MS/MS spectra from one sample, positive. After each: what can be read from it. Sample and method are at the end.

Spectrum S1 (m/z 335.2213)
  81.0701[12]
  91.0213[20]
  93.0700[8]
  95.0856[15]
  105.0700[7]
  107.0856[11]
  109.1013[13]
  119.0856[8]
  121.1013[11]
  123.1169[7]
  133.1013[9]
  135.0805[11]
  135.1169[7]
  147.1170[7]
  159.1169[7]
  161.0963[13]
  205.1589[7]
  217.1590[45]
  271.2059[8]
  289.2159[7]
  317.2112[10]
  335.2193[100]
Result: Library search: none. Formula: undetermined. Mass differences fit H2O to 317.2112, CH2O2 to 289.2159, CH2O2 + H2O to 271.2059. Low-mass fragments fit 159.1169 C12H15+, 147.1170 C11H15+, 135.1169 C10H15+, 135.0805 C9H11O+, 133.1013 C10H13+, 123.1169 C9H15+, 121.1013 C9H13+, 119.0856 C9H11+, 109.1013 C8H13+, 107.0856 C8H11+, 105.0700 C8H9+, 95.0856 C7H11+, 93.0700 C7H9+, 81.0701 C6H9+. Retention 598 s.

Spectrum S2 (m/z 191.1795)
  81.0701[13] "C6H9+"
  83.0857[8] "C6H11+"
  91.0543[7] "C7H7+"
  93.0700[21] "C7H9+ (C7H14 lost)"
  95.0856[40] "C7H11+ (C7H12 lost)"
  105.0700[9] "C8H9+ (C6H14 lost)"
  107.0856[33] "C8H11+ (C6H12 lost)"
  109.1013[33] "C8H13+ (C6H10 lost)"
  119.0857[7] "C9H11+ (C5H12 lost)"
  121.1013[46] "C9H13+ (C5H10 lost)"
  131.0856[14]
  133.1012[8] "C10H13+ (C4H10 lost)"
  135.0807[9]
  135.1169[61] "C10H15+ (C4H8 lost)"
  145.1013[17]
  149.0235[19]
  149.1326[23] "C11H17+ (C3H6 lost)"
  150.0268[66]
  163.0756[7]
  173.0962[13]
  173.1326[8]
  191.1795[100] "C14H23+ (precursor)"
Result: The ion is C14H23+. Retention 608 s.

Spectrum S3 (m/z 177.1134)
  81.0449[5] "C4H5N2+ (C5H8N2 lost)"
  82.0528[8]
  83.0561[6]
  94.0529[6]
  95.0607[30] "C5H7N2+ (C4H6N2 lost)"
  96.0686[13]
  97.0763[9] "C5H9N2+ (C4H4N2 lost)"
  109.0765[15] "C6H9N2+ (C3H4N2 lost)"
  121.1013[6]
  122.0714[24] "C6H8N3+ (C3H5N lost)"
  131.0856[5]
  134.0714[17] "C7H8N3+ (C2H5N lost)"
  135.0665[8] "C6H7N4+ (C3H6 lost)"
  135.0763[24]
  136.0517[5]
  136.0860[78]
  137.0953[7]
  150.1028[10] "C8H12N3+ (HCN lost)"
  154.0937[5]
  159.0806[8]
  160.0873[8] "C9H10N3+ (NH3 lost)"
  177.1123[100] "C9H13N4+ (precursor)"
Result: The ion is C9H13N4+. Retention 769 s.

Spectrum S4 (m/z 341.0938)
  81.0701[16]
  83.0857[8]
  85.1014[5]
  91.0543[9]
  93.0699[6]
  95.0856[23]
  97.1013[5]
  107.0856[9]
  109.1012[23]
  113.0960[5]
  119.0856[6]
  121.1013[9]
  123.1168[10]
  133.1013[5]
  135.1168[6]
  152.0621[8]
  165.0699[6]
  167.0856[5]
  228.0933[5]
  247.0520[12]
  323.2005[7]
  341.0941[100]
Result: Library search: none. Tentative formulas, best first: C19H18O4P+ 0.75. The first would be C19H17O4P as [M+H]+. Assuming C19H18O4P+: assigned ions: 247.0520 C13H12O3P+, 167.0856 C13H11+, 165.0699 C13H9+, 133.1013 C10H13+, 121.1013 C9H13+, 119.0856 C9H11+, 107.0856 C8H11+, 95.0856 C7H11+, 93.0699 C7H9+, 91.0543 C7H7+, 83.0857 C6H11+, 81.0701 C6H9+. Retention 628 s.

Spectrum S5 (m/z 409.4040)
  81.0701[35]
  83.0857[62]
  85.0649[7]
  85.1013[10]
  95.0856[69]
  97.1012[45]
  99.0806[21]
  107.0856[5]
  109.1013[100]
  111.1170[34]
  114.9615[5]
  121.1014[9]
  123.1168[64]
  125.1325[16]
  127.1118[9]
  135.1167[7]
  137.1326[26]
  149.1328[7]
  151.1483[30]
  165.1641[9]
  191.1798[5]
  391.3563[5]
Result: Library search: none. Tentative formulas, best first: C27H53O2+ 0.89. The first would be C27H52O2 as [M+H]+. Assuming C27H53O2+: assigned ions: 191.1798 C14H23+, 165.1641 C12H21+, 151.1483 C11H19+, 149.1328 C11H17+, 137.1326 C10H17+, 135.1167 C10H15+, 127.1118 C8H15O+, 125.1325 C9H17+, 123.1168 C9H15+, 121.1014 C9H13+, 111.1170 C8H15+, 109.1013 C8H13+, 107.0856 C8H11+, 99.0806 C6H11O+, 97.1012 C7H13+, 95.0856 C7H11+, 85.1013 C6H13+, 85.0649 C5H9O+, 83.0857 C6H11+, 81.0701 C6H9+. Retention 746 s.

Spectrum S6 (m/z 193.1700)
  81.0700[5] "C6H9+"
  93.0699[3] "C7H9+"
  95.0855[6] "C7H11+ (C5H10N2 lost)"
  105.0699[4] "C8H9+ (C4H12N2 lost)"
  107.0855[3] "C8H11+ (C4H10N2 lost)"
  109.0648[2]
  109.1012[5] "C8H13+ (C4H8N2 lost)"
  119.0855[5] "C9H11+ (C3H10N2 lost)"
  123.0804[2]
  123.1168[3] "C9H15+ (C3H6N2 lost)"
  133.0649[2]
  133.1012[6] "C10H13+ (C2H8N2 lost)"
  135.1168[4] "C10H15+ (C2H6N2 lost)"
  136.0995[4] "C8H12N2+•"
  137.1073[7] "C8H13N2+ (C4H8 lost)"
  147.0805[2]
  147.1169[5] "C11H15+ (CH6N2 lost)"
  151.1228[9] "C9H15N2+ (C3H6 lost)"
  175.1118[3]
  175.1482[6]
  178.0777[4]
  193.1705[100] "C12H21N2+ (precursor)"
Result: Ion formula probably C12H21N2+. Retention 593 s.

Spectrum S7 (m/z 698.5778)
  81.0702[8] "C6H9+"
  83.0858[8] "C6H11+"
  85.1014[100] "C6H13+"
  89.0597[4]
  91.8639[5]
  95.0855[14] "C7H11+"
  97.0646[7] "C6H9O+"
  97.1010[7] "C7H13+"
  99.0807[5] "C6H11O+"
  99.1170[14] "C7H15+"
  101.0966[8] "C6H13O+"
  109.1016[7] "C8H13+"
  111.1169[6] "C8H15+"
  117.0913[46] "C6H13O2+"
  123.1170[8] "C9H15+"
  141.1639[23] "C10H21+"
  233.1748[6] "C12H25O4+"
  516.7462[6]
  543.8350[6]
Result: C37H80NO10+; most likely C37H76O10 as [M+NH4]+. No structure assigned. Retention 756 s.
Ranked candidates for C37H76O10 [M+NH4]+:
CCCCCCCCCCOCC(C)OCC(C)OCC(C)OCC(C)OCC(C)OCC(C)OCC(C)OCC(C)OCC(C)O (in silico): 19%
other: 81%

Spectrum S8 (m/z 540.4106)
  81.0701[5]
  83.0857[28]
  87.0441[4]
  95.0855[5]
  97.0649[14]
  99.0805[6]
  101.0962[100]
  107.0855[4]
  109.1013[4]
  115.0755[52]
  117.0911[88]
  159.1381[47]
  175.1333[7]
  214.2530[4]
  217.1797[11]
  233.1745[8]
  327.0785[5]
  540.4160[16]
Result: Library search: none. Tentative formulas, best first: C27H58NO9+ 0.54. The first would be C27H54O9 as [M+NH4]+. Assuming C27H58NO9+: assigned ions: 233.1745 C12H25O4+, 217.1797 C12H25O3+, 214.2530 C14H32N+, 175.1333 C9H19O3+, 159.1381 C9H19O2+, 117.0911 C6H13O2+, 115.0755 C6H11O2+, 109.1013 C8H13+, 107.0855 C8H11+, 101.0962 C6H13O+, 99.0805 C6H11O+, 97.0649 C6H9O+, 95.0855 C7H11+, 87.0441 C4H7O2+, 83.0857 C6H11+, 81.0701 C6H9+. Retention 615 s.

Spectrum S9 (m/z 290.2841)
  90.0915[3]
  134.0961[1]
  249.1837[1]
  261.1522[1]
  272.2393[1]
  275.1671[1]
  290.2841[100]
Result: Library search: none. Formula: undetermined. Low-mass fragments fit 134.0961 C9H12N+, 90.0915 C4H12NO+. Retention 778 s.

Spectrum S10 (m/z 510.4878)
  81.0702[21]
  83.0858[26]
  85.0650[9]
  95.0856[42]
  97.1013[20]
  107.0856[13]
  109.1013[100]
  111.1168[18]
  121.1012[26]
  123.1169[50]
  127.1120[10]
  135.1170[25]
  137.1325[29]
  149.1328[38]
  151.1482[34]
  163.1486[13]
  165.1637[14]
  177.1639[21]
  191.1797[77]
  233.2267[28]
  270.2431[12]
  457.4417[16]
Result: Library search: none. Tentative formulas, best first: C32H64NO3+ 0.86. Assuming C32H64NO3+: peaks explained: 457.4417 C32H57O+, 270.2431 C16H32NO2+, 233.2267 C17H29+, 191.1797 C14H23+, 177.1639 C13H21+, 165.1637 C12H21+, 163.1486 C12H19+, 151.1482 C11H19+, 149.1328 C11H17+, 137.1325 C10H17+, 135.1170 C10H15+, 127.1120 C8H15O+, 123.1169 C9H15+, 121.1012 C9H13+, 111.1168 C8H15+, 109.1013 C8H13+, 107.0856 C8H11+, 97.1013 C7H13+, 95.0856 C7H11+, 85.0650 C5H9O+, 83.0858 C6H11+, 81.0702 C6H9+. Retention 770 s.

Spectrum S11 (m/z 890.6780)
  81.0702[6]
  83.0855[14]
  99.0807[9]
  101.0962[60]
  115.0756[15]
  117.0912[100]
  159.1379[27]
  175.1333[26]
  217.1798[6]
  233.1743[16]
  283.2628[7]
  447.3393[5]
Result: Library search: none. Formula: undetermined. Low-mass fragments fit 159.1379 C9H19O2+, 117.0912 C6H13O2+, 115.0756 C6H11O2+, 101.0962 C6H13O+, 99.0807 C6H11O+, 83.0855 C6H11+, 81.0702 C6H9+. Retention 680 s.

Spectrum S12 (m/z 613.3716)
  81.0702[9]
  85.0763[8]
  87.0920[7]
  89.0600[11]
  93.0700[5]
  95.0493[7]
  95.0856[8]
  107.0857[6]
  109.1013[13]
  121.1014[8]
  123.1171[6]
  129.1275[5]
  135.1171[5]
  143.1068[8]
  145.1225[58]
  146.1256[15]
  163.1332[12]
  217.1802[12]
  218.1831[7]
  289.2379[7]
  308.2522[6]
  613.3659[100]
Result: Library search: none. Formula: undetermined. Low-mass fragments fit 163.1332 C8H19O3+, 145.1225 C8H17O2+, 143.1068 C8H15O2+, 135.1171 C10H15+, 129.1275 C8H17O+, 123.1171 C9H15+, 121.1014 C9H13+, 109.1013 C8H13+, 107.0857 C8H11+, 95.0856 C7H11+, 95.0493 C6H7O+, 93.0700 C7H9+, 89.0600 C4H9O2+, 87.0920 C4H11N2+, 85.0763 C4H9N2+, 81.0702 C6H9+. Retention 678 s.

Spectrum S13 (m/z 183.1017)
  81.0702[20] "C6H9+"
  93.0701[16] "C7H9+ (C3H6O3 lost)"
  95.0493[37] "C6H7O+ (C4H8O2 lost)"
  95.0857[47] "C7H11+ (C3H4O3 lost)"
  99.0440[9] "C5H7O2+ (C5H8O lost)"
  105.0702[11] "C8H9+ (C2H6O3 lost)"
  109.0651[15] "C7H9O+ (C3H6O2 lost)"
  109.1014[24] "C8H13+ (C2H2O3 lost)"
  113.9639[100]
  119.0858[25] "C9H11+ (CH2O2 + H2O lost)"
  123.0442[36] "C7H7O2+ (C3H8O lost)"
  123.0806[41] "C8H11O+ (C2H4O2 lost)"
  125.0600[12] "C7H9O2+ (C3H6O lost)"
  131.9745[58]
  137.0601[10] "C8H9O2+ (C2H6O lost)"
  137.0963[41] "C9H13O+ (CH2O2 lost)"
  141.9589[18]
  147.0807[13] "C10H11O+ (2 H2O lost)"
  155.0706[12] "C8H11O3+ (C2H4 lost)"
  159.9694[30]
  165.0913[44] "C10H13O2+ (H2O lost)"
  183.1034[23] "C10H15O3+ (precursor)"
Result: C10H15O3+; most likely C10H14O3 as [M+H]+. No structure assigned. Retention 901 s.

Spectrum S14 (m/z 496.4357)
  81.0702[7] "C6H9+"
  83.0859[4] "C6H11+"
  85.1013[17] "C6H13+"
  89.0599[27]
  93.0702[9] "C7H9+"
  95.0493[7] "C6H7O+"
  95.0858[12] "C7H11+"
  97.1013[6] "C7H13+"
  107.0853[5] "C8H11+"
  109.1013[12] "C8H13+"
  121.0649[43] "C8H9O+"
  121.1013[4] "C9H13+"
  123.1165[5] "C9H15+"
  133.0863[16]
  139.0760[6] "C8H11O2+"
  165.0912[38] "C10H13O2+"
  191.1800[4] "C14H23+"
  209.1183[6] "C12H17O3+"
  227.1281[100] "C12H19O4+"
Result: Ion formula probably C30H58NO4+. Another ion of the same compound would help confirm this. Retention 759 s.

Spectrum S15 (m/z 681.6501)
  83.0858[5] "C6H11+"
  85.0762[6] "C4H9N2+"
  100.1122[67] "C6H14N+"
  117.1388[13] "C6H17N2+"
  364.3575[22] "C24H46NO+"
  381.3846[82] "C24H49N2O+"
  645.6306[100] "C42H81N2O2+ (2 H2O lost)"
  663.6407[6] "C42H83N2O3+ (H2O lost)"
Result: [M+H]+ of C42H84N2O4; a weak lead is CCCCCCC(O)CCCCCCCCCCC(=O)NCCCCCCNC(=O)CCCCCCCCCCC(O)CCCCCC or something close to it. Retention 766 s.
Ranked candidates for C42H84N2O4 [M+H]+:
CCCCCCC(O)CCCCCCCCCCC(=O)NCCCCCCNC(=O)CCCCCCCCCCC(O)CCCCCC: 58%
other: 42%

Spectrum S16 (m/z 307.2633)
  81.0701[30] "C6H9+"
  83.0857[21] "C6H11+"
  85.1013[14] "C6H13+"
  93.0700[14] "C7H9+"
  95.0856[42] "C7H11+"
  97.0649[13] "C6H9O+"
  97.1013[17] "C7H13+"
  105.0700[12] "C8H9+"
  107.0856[24] "C8H11+"
  109.1013[55] "C8H13+"
  119.0856[14] "C9H11+"
  121.1013[25] "C9H13+"
  123.1169[33] "C9H15+"
  133.1013[14] "C10H13+"
  135.1169[20] "C10H15+"
  137.1326[12] "C10H17+"
  147.1169[13] "C11H15+"
  149.0235[100]
  149.1326[20] "C11H17+"
  161.1326[12] "C12H17+"
  289.2165[24]
  307.2650[20] "C20H35O2+ (precursor)"
Result: The ion is C20H35O2+. Retention 630 s.

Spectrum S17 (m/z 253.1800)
  81.0701[41] "C6H9+"
  83.0857[28] "C6H11+"
  95.0856[56] "C7H11+"
  97.1012[26] "C7H13+"
  105.0699[20] "C8H9+"
  107.0856[27] "C8H11+"
  109.1013[42] "C8H13+"
  119.0856[30] "C9H11+"
  121.1012[30] "C9H13+"
  123.1168[25] "C9H15+"
  133.1013[32] "C10H13+"
  135.1169[22] "C10H15+"
  141.0546[46] "C7H9O3+"
  147.1169[25] "C11H15+"
  161.1326[23] "C12H17+ (C3H8O3 lost)"
  179.0856[55]
  179.1065[21] "C11H15O2+ (C4H10O lost)"
  197.1172[100] "C11H17O3+ (C4H8 lost)"
  217.1953[44]
  235.1692[23] "C15H23O2+ (H2O lost)"
  235.2057[30]
  253.1796[29] "C15H25O3+ (precursor)"
Result: C15H25O3+; most likely C15H24O3 as [M+H]+. No structure assigned. A better scan would help confirm this. Retention 597 s.

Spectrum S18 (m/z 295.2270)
  81.0701[70] "C6H9+"
  83.0857[39] "C6H11+"
  93.0699[42] "C7H9+"
  95.0856[98] "C7H11+"
  97.1012[30] "C7H13+"
  105.0699[27] "C8H9+"
  107.0856[51] "C8H11+"
  109.1013[74] "C8H13+"
  113.1073[77]
  119.0856[31] "C9H11+"
  121.1012[49] "C9H13+"
  123.1169[57] "C9H15+"
  133.1012[31] "C10H13+"
  135.1168[40] "C10H15+"
  137.1325[28] "C10H17+"
  147.1169[29] "C11H15+"
  149.1326[39] "C11H17+"
  161.1326[31] "C12H17+"
  207.1171[100]
  225.1275[28]
  259.2062[25] "C18H27O+ (2 H2O lost)"
  277.2169[94] "C18H29O2+ (H2O lost)"
Result: The ion is C18H31O3+. Retention 631 s.

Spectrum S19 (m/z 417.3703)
  81.0702[4] "C6H9+"
  83.0858[2] "C6H11+"
  95.0857[8] "C7H11+"
  97.1013[2] "C7H13+"
  107.0857[3] "C8H11+"
  109.1013[10] "C8H13+"
  111.1171[2] "C8H15+"
  119.0857[2] "C9H11+"
  121.1016[3] "C9H13+"
  123.1166[5] "C9H15+"
  125.0964[1] "C8H13O+"
  133.1016[2] "C10H13+"
  135.1170[3] "C10H15+"
  149.1333[2] "C11H17+"
  151.1484[2] "C11H19+"
  159.1183[1]
  161.1329[2] "C12H17+"
  189.1656[1]
  311.2945[11] "C20H39O2+"
  399.3248[2]
  402.0626[2]
  417.3719[100] "C26H50NaO2+ (precursor)"
Result: C26H50NaO2+; most likely C26H50O2 as [M+Na]+. No structure assigned. Another ion of the same compound would help confirm this. Retention 720 s.

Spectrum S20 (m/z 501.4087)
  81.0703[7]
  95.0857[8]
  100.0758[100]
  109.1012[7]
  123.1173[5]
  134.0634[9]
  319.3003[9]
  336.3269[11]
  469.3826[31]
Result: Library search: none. Tentative formulas, best first: C28H57N2O3S+ 0.34. Mass differences fit CH4O to 469.3826. Low-mass fragments fit 123.1173 C9H15+, 109.1012 C8H13+, 100.0758 C5H10NO+, 95.0857 C7H11+, 81.0703 C6H9+. Retention 730 s.

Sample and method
Source given for the study: environmental samples
Mass spectrometer: Q Exactive
Preparation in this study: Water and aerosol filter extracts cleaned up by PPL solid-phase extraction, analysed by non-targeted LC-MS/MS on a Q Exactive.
Material: aerosol filter extract
Title: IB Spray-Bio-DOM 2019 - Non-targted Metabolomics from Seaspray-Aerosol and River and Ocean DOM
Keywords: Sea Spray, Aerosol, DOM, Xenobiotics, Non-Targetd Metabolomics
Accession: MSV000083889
